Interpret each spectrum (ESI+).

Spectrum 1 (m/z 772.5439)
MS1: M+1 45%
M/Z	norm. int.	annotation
57.0708	3
59.0500	3
65.9914	11
65.9934	10
69.0707	7	C5H9+
79.0549	4
83.0862	12	C6H11+
87.0446	5	C4H7O2+
87.0811	3
89.0603	71	C4H9O2+
91.0547	3
93.0705	6	C7H9+
95.0861	6	C7H11+
96.9635	9
97.1018	4	C7H13+
105.0706	4
107.0708	8	C4H11O3+
107.0860	16	C8H11+
108.8752	3
109.1016	8	C8H13+
111.1261	3
121.1015	29
121.1227	4
123.1172	4
131.0705	2
133.0863	67	C6H13O3+
135.1171	100
149.1174	15
149.1328	12
151.0965	4
177.1124	21	C8H17O4+
191.1798	23	C14H23+
195.1228	5	C8H19O5+
239.1497	8	C10H23O6+
283.1743	5
327.2017	4
Result: Best ion formula, uncertain: C38H78NO14+. The call may need more than this one scan. Confidence 0.80. Retention time: 1.2 min. CE 27.5.

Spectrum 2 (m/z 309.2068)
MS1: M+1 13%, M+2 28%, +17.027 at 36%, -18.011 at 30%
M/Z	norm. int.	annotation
57.0707	59	C4H9+
59.0500	100	C3H7O+
69.0706	9	C5H9+
71.0863	12	C5H11+
80.9485	99
81.0705	16	C6H9+
82.9455	20
95.0861	13	C7H11+
96.9635	19
99.0810	9	C6H11O+
101.0966	43	C6H13O+
107.9673	12
109.1018	12	C8H13+
115.0395	10	C5H7O3+ (C13H22O lost)
117.0915	29	C6H13O2+ (C12H16O2 lost)
121.1016	17
123.0807	29	C8H11O+ (C10H18O3 lost)
123.1173	11
129.0549	12	C6H9O3+ (C12H20O lost)
135.1172	10
145.1019	11	C11H13+ (C7H16O4 lost)
151.0756	11	C9H11O2+ (C9H18O2 lost)
151.1120	9	C10H15O+ (C8H14O3 lost)
163.1120	9	C11H15O+ (C7H14O3 lost)
164.9207	40
166.9164	20
179.1068	13	C11H15O2+ (C7H14O2 lost)
193.1230	10	C12H17O2+ (C6H12O2 lost)
209.1534	10
221.1175	19	C13H17O3+ (C5H12O lost)
245.1908	11	C17H25O+ (CH2O2 + H2O lost)
253.1434	10
263.1650	11	C16H23O3+ (C2H6O lost)
273.1849	14
291.1955	32
309.2040	23	C18H29O4+ precursor
Result: Best ion formula, uncertain: C18H29O4+. Confidence 0.69. Retention time: 1.2 min. CE 27.5.

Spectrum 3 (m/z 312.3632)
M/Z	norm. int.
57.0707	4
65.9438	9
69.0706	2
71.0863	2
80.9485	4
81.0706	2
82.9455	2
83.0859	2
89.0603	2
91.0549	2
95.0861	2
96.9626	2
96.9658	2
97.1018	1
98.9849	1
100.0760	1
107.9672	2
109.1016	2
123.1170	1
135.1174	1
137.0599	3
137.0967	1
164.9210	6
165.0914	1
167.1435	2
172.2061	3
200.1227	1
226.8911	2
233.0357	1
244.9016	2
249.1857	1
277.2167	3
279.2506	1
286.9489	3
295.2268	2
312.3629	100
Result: Best ion formula, uncertain: C21H46N+. A better scan would help confirm this. The spectrum may be mixed. Retention time: 1.2 min. CE 27.5.

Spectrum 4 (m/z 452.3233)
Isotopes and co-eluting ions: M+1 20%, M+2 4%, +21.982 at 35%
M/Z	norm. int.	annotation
57.0707	20	C4H9+
65.9341	47
65.9360	12
71.0863	9	C5H11+
73.0292	7	C3H5O2+
80.9486	40
82.9456	17
83.0865	7	C6H11+
85.1017	8	C6H13+
89.0604	100	C4H9O2+
96.9223	8
96.9627	14
96.9658	14
101.0966	10	C6H13O+
107.0709	28	C4H11O3+
110.0707	6
133.0863	49	C6H13O3+
145.1227	71	C8H17O2+
149.1176	27
149.1734	6
155.0706	69	C8H11O3+
157.0864	9	C8H13O3+
163.1331	77	C8H19O3+
164.9209	11
173.0813	17	C8H13O4+
177.1127	12	C8H17O4+
213.9423	6
217.1074	23	C10H17O5+
228.2590	7
239.1494	16	C10H23O6+
255.1592	22
261.1342	14
315.2161	6
317.1960	29
393.0164	6
448.9972	6
Result: Tentatively Bis[2-(2-butoxyethoxy)ethyl] hexandioate, CCCCOCCOCCOC(=O)CCCCC(=O)OCCOCCOCCCC (C22H42O8, [M+NH4]+). Confidence 0.70. Retention time: 1.2 min. CE 27.5.
Chance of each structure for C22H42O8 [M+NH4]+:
Bis[2-(2-butoxyethoxy)ethyl] hexandioate, CCCCOCCOCCOC(=O)CCCCC(=O)OCCOCCOCCCC: 0.70
not listed: 0.30

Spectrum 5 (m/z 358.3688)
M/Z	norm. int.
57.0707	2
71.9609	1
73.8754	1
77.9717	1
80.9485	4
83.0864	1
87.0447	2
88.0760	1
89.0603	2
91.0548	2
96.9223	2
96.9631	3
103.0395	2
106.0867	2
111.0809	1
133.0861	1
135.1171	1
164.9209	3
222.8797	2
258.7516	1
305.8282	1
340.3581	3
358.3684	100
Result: Ion formula C22H48NO2+; adduct and structure open. The spectrum may be mixed. Retention time: 1.2 min. CE 27.5.

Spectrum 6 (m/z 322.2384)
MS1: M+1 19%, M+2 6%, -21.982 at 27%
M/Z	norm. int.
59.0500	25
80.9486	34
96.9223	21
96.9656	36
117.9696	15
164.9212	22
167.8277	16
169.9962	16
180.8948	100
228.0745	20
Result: Best ion formula, uncertain: C19H32NO3+. Much of the strong signal is not assigned to this ion. Retention time: 1.3 min. CE 27.5.

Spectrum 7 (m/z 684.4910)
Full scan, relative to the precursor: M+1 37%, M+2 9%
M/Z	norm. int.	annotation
55.0551	2
57.0707	5	C4H9+
69.0707	7	C5H9+
71.0863	3
81.0706	4
83.0863	15	C6H11+
85.1019	2
87.0447	3
87.0812	2
89.0604	54	C4H9O2+
93.0705	9	C7H9+
95.0861	9	C7H11+
96.9630	10
96.9665	3
97.1018	3
105.0704	3
107.0708	5	C4H11O3+
107.0860	18	C8H11+
109.1018	10	C8H13+
119.0859	4
121.1016	18
123.1172	4
130.0870	3
133.0863	59	C6H13O3+
135.1172	100
149.1175	11
149.1328	10
151.0970	4
177.1125	12	C8H17O4+
191.1798	18	C14H23+
195.1233	9	C8H19O5+
209.1904	3
239.1491	9	C10H23O6+
283.1760	8	C12H27O7+
327.2014	3
371.2289	2
Result: Ion C34H70NO12+, likely [M+NH4]+ of C34H66O12; structure open. Confidence 0.70. Retention time: 1.3 min. CE 27.5.
Chance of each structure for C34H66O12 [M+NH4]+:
CC(C)CC(C)(C#CC(C)(CC(C)C)OCCOCCOCCOCCOCCO)OCCOCCOCCOCCOCCO: 0.35
not listed: 0.65

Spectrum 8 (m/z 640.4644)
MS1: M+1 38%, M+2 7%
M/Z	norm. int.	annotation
57.0708	5	C4H9+
69.0707	7	C5H9+
80.9485	5
81.0707	5	C6H9+
83.0863	16	C6H11+
85.1020	3
87.0448	3
87.0812	3
89.0604	61	C4H9O2+
93.0706	6	C7H9+
95.0862	14	C7H11+
96.9632	10
96.9665	3
97.1017	4
105.0704	3
107.0709	5	C4H11O3+
107.0861	20	C8H11+
109.1017	10	C8H13+
121.1016	22
123.1173	4
133.0863	60	C6H13O3+
135.1172	100
149.1176	10
149.1328	13
151.0971	4	C6H15O4+
153.1280	4	C10H17O+
177.1126	14	C8H17O4+
191.1798	22	C14H23+
195.1232	13	C8H19O5+
209.1908	4
239.1494	13	C10H23O6+
283.1756	10	C12H27O7+
327.2024	3
339.2904	5	C21H39O3+
341.3067	3
605.5493	3
Result: Best ion formula, uncertain: C32H66NO11+. The call may need more than this one scan. Confidence 0.79. Retention time: 1.3 min. CE 27.5.

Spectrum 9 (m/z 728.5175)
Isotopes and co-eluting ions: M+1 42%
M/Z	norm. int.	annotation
57.0708	7	C4H9+
59.0499	2
67.0551	2
69.0708	7	C5H9+
71.0863	3
79.0550	2
83.0863	14	C6H11+
87.0447	4
87.0811	3
89.0604	65	C4H9O2+
91.0550	2
93.0706	9	C7H9+
95.0862	8	C7H11+
96.9643	5
97.1017	3
105.0704	2
107.0708	8	C4H11O3+
107.0861	25	C8H11+
109.1016	8	C8H13+
121.1016	23
121.1227	2
123.1170	3
130.0870	2
133.0863	64	C6H13O3+
135.1172	100
149.1176	11
149.1328	13
151.0969	2
177.1126	13	C8H17O4+
191.1799	16	C14H23+
195.1234	4
239.1492	7	C10H23O6+
283.1754	6
313.2744	3
327.2018	4
594.1104	2
Result: Best ion formula, uncertain: C36H74NO13+. The call may need more than this one scan. Confidence 0.81. Retention time: 1.3 min. CE 27.5.
Chance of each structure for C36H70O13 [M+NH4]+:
CCCCCCCCCC(=O)OCCOCCOCCOCCOCCOCCOCCOCCOCCOCCOC(=O)CCCCC: 0.12
CCCCC(CC)C(=O)OCCOCCOCCOCCOCCOCCOCCOCCOCCOCCOC(=O)C(CC)CCCC: 0.08
CCCCCCCC(=O)OCCOCCOCCOCCOCCOCCOCCOCCOCCOCCOC(=O)C(CC)CCCC: 0.04
not listed: 0.76

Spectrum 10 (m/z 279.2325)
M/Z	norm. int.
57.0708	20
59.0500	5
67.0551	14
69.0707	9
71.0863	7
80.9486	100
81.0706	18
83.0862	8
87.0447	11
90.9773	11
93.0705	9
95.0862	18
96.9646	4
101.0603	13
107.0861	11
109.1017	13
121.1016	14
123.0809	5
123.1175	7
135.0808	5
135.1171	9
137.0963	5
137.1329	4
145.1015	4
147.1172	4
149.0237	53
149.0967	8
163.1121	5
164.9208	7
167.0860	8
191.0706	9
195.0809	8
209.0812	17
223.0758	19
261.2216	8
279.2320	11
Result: Ion formula C18H31O2+; adduct and structure open. A better scan would help confirm this. Much of the strong signal is not assigned to this ion. The spectrum may be mixed. Retention time: 1.3 min. CE 27.5.

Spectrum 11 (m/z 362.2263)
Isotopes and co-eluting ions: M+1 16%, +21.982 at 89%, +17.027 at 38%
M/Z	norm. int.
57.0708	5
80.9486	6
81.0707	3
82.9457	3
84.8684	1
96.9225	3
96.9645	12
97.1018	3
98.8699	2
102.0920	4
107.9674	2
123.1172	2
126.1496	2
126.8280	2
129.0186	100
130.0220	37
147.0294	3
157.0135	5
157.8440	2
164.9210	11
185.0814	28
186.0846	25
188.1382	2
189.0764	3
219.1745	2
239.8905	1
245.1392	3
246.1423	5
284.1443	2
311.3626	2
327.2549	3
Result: Likely Tributyl citrate, CCCCOC(=O)CC(O)(CC(=O)OCCCC)C(=O)OCCCC (C18H32O7, [M+H]+). The selected precursor is its M+1 isotope peak. Confidence 0.77. Retention time: 1.3 min. CE 27.5.

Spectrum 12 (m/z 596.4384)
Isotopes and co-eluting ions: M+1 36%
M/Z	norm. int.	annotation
57.0707	5	C4H9+
69.0707	10	C5H9+
80.9484	2
83.0862	11	C6H11+
87.0447	3
87.0812	3
89.0604	56	C4H9O2+
93.0706	7	C7H9+
95.0862	14	C7H11+
96.9223	2
96.9645	5
97.0655	3
97.1019	3
105.0705	4	C8H9+
107.0708	6	C4H11O3+
107.0860	18	C8H11+
109.1017	8	C8H13+
119.0860	3
121.1016	20
123.1170	2
125.0968	3
133.0863	58	C6H13O3+
135.1172	100
149.1176	10
149.1328	12
151.0970	6	C6H15O4+
153.1278	7	C10H17O+
177.1123	14	C8H17O4+
191.1798	23	C14H23+
195.1231	12	C8H19O5+
209.1905	5	C14H25O+
239.1492	15	C10H23O6+
283.1760	8	C12H27O7+
327.2029	3
468.4799	2
588.0603	2
Result: Best ion formula, uncertain: C30H62NO10+. Confidence 0.52. Retention time: 1.3 min. CE 27.5.

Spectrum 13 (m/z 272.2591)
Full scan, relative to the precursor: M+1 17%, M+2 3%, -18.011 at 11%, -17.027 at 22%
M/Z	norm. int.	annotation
57.0708	5	C4H9+
58.0660	5	C3H8N+
69.0707	1
71.0863	2
80.9486	1
81.0706	2
82.9455	2
85.1020	1
86.0608	1
90.0555	1
95.0861	2
96.0895	1
96.9648	3
100.0437	1
100.0763	7	C5H10NO+ (C11H24O lost)
104.0712	15	C4H10NO2+ (C12H24 lost)
123.1172	1
195.1386	2
201.1644	2
236.2417	1
237.1848	2
254.2484	91	C16H32NO+ (H2O lost)
272.2589	100	C16H34NO2+ precursor
Result: Ion C16H34NO2+, likely [M+H]+ of C16H33NO2; structure open. Confidence 0.77. Retention time: 1.3 min. CE 27.5.
Chance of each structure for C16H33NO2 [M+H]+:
CCCCCCCCCCCCN1CCOC(O)C1 (in silico): 0.11
not listed: 0.89

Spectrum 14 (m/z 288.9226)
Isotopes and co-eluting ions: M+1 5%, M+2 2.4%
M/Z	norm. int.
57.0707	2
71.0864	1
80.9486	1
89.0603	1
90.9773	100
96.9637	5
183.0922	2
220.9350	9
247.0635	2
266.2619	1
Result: Reads as inorganic or metal-containing ion. Confidence 0.80. Retention time: 1.3 min. CE 27.5.

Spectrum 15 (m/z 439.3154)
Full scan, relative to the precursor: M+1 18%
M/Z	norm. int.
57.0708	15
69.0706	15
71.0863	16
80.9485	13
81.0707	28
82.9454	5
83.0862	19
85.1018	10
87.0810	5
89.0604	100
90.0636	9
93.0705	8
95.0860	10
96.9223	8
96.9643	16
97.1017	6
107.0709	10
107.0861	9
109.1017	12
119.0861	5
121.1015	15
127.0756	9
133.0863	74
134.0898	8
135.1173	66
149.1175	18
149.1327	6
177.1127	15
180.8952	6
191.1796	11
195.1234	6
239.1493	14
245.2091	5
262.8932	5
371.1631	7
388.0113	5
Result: By mass alone: 133.0863 C6H13O3+, 127.0756 C7H11O2+, 119.0861 C9H11+, 109.1017 C8H13+, 107.0861 C8H11+, 107.0709 C4H11O3+, 97.1017 C7H13+, 95.0860 C7H11+, 93.0705 C7H9+, 89.0604 C4H9O2+, 87.0810 C5H11O+, 85.1018 C6H13+, 83.0862 C6H11+, 81.0707 C6H9+, 71.0863 C5H11+, 69.0706 C5H9+. Possible markers: 133.0863 (polyethylene glycol unit), 89.0604 (polyethylene glycol unit). No formula scored well. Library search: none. Retention time: 1.3 min. CE 27.5.

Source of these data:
Sample origin: Homo sapiens
Acquired on: Thermo Q Exactive Orbitrap
Sample: extract: hexane phase (neutral lipids); clinical group: healthy; material: adipose tissue; chromatography: Reversed phase; Thermo Accucore C18 (150 x 2.1mm,2.6um); extraction phase: HEX; sample source: Gluteal WAT
Project: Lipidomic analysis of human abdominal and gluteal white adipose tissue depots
